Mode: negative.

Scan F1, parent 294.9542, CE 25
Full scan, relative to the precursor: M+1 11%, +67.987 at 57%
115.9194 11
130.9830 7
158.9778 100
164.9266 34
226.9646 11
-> Likely inorganic or metal-containing ion. RT = 17.2 min

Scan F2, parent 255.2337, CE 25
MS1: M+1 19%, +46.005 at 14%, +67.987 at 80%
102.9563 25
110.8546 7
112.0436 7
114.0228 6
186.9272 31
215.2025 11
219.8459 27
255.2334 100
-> The ion is C16H31O2-. This scan alone may not settle the call. RT = 17.2 min

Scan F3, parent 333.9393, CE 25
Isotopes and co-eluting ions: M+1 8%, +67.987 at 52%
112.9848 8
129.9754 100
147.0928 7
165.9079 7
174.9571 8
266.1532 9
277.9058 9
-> Likely inorganic or metal-containing ion. RT = 17.2 min

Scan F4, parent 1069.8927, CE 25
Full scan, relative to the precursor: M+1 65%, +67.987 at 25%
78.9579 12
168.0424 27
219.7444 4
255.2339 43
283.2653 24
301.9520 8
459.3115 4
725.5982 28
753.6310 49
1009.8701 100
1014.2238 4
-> Ion formula probably C62H122N2O9P-. RT = 17.1 min.
Chance of each structure for C61H122N2O7P [M+HCOO]-: CCCCCCCCCCCCCC=CC(OC(=O)CCCCCCCCCCCCCCC)C(COP(=O)(O)OCC[N+](C)(C)C)NC(=O)CCCCCCCCCCCCCCCCCCCCC, p=0.07; CCCCCCCCCCCC=CC(OC(=O)CCCCCCCCCCCCCCC)C(COP(=O)(O)OCC[N+](C)(C)C)NC(=O)CCCCCCCCCCCCCCCCCCCCCCC, p=0.05; something else, p=0.88

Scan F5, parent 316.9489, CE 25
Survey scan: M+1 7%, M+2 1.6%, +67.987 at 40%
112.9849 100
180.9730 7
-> Likely salt cluster ion: C5HO6F6Na2-. RT = 17.2 min

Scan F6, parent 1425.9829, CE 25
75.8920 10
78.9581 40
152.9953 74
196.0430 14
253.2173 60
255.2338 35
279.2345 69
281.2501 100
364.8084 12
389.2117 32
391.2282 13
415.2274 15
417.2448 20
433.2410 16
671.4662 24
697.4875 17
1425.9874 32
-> Ion formula probably C79H143O17P2-. Likely class: Glycerophospholipids. RT = 17.3 min

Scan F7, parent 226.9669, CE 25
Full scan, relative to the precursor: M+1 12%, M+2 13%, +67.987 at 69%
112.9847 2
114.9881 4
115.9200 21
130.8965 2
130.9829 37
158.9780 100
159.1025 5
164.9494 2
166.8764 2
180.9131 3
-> Likely inorganic or metal-containing ion. RT = 17.2 min

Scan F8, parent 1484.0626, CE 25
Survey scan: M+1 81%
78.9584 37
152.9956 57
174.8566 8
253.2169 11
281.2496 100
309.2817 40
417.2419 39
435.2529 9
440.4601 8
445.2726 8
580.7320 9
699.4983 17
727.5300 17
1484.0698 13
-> Likely formula C83H154O17P2 ([M-H]-, ion C83H153O17P2-). RT = 17.3 min

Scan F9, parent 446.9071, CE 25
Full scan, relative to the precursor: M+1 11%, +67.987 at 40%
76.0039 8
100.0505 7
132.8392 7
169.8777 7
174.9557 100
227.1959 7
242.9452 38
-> Likely inorganic or metal-containing ion. RT = 17.1 min

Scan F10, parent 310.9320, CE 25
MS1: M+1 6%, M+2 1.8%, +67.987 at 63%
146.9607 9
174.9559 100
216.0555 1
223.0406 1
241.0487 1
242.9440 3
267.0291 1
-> Likely inorganic or metal-containing ion. RT = 17.2 min

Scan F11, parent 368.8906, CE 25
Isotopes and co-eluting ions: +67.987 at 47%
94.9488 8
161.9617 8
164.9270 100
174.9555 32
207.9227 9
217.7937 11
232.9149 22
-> Likely inorganic or metal-containing ion. RT = 17.2 min

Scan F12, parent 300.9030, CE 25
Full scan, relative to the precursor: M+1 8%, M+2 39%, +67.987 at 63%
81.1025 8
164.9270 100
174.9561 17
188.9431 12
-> Likely inorganic or metal-containing ion. RT = 17.2 min

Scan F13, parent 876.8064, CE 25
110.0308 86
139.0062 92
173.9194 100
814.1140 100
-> Ion formula probably C55H106NO6-. This scan alone may not settle the call. Some main peaks are unassigned, so the spectrum may be mixed. The spectrum may be mixed. RT = 17.2 min

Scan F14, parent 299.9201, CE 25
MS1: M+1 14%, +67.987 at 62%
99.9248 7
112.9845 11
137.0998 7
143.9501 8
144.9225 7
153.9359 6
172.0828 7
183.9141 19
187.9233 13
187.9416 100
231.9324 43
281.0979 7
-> Likely inorganic or metal-containing ion. RT = 17.2 min

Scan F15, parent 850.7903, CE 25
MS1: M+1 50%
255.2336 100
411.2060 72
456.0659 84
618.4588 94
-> Ion formula probably C53H104NO6-. This scan alone may not settle the call. RT = 17.2 min

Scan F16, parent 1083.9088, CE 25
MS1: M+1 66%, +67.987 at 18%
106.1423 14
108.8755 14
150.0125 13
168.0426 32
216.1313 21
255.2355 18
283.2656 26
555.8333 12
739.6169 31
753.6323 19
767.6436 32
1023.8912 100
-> Likely formula C62H123N2O7P ([M+HCOO]-, ion C63H124N2O9P-). RT = 17.2 min

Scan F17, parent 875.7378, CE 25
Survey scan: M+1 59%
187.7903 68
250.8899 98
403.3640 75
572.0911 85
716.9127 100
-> Ion formula probably C54H99O8-. Some main peaks are unassigned, so the spectrum may be mixed. RT = 17.3 min

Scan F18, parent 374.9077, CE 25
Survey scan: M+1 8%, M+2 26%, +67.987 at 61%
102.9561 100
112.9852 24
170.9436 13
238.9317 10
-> Likely salt cluster ion: C5H5O10ClNa5-. RT = 17.2 min

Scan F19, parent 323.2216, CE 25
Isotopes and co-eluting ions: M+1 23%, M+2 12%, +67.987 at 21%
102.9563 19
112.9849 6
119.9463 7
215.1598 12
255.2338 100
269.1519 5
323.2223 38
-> Ion formula probably C17H32NaO4-. This ion alone may not settle the call. RT = 17.2 min

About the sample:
Organism: Homo sapiens
Mass spectrometer: ABI Sciex 6600 TripleTOF
Preparation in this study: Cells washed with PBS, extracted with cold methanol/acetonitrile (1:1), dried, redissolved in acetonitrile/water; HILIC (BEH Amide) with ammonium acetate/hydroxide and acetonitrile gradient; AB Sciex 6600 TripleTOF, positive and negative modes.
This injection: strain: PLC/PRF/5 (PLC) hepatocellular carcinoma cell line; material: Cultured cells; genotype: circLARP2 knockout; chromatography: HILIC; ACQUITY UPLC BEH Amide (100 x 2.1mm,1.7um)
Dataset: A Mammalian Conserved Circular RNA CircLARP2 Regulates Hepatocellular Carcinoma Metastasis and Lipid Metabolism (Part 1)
